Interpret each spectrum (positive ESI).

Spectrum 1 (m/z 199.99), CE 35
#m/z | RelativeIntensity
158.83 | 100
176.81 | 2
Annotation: Reads as inorganic or metal-containing ion. (p = 0.65) The spectrum may be mixed. Retention 1499 s.

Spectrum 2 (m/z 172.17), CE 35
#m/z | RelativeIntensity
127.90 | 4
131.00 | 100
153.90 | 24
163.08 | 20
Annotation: Tentative composition C10H22NO+. A better scan would help confirm this. Retention 1516 s.

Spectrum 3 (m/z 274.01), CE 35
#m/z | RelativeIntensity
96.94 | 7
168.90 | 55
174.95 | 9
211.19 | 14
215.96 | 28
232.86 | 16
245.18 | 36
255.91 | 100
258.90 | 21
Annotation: Reads as inorganic or metal-containing ion. (p = 0.65). Retention 1481 s.

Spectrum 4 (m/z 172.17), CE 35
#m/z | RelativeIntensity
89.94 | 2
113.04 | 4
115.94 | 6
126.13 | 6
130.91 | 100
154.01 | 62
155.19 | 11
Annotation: Tentative composition C10H22NO+. Retention 1493 s.

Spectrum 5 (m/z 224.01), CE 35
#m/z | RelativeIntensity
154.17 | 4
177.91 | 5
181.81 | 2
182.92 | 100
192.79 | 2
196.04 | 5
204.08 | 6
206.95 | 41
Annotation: Reads as inorganic or metal-containing ion. (p = 0.65) The spectrum may be mixed. Retention 1479 s.

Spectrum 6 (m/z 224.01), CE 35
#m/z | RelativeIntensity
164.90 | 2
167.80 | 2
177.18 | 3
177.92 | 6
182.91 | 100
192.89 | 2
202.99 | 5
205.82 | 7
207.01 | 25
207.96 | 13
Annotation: Reads as inorganic or metal-containing ion. (p = 0.65) The spectrum may be mixed. Retention 1504 s.

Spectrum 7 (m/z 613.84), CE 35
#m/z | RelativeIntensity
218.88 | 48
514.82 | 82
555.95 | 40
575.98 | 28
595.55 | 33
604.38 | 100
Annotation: Reads as inorganic or metal-containing ion. (p = 0.65) The spectrum may be mixed. Retention 1479 s.

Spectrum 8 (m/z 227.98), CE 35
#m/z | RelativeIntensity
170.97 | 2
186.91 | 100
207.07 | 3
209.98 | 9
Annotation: Reads as inorganic or metal-containing ion. (p = 0.65). Retention 1493 s.

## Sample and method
MS platform: LTQ-FT (Thermo Fisher Scientific)
Run details: blank or medium control
Project: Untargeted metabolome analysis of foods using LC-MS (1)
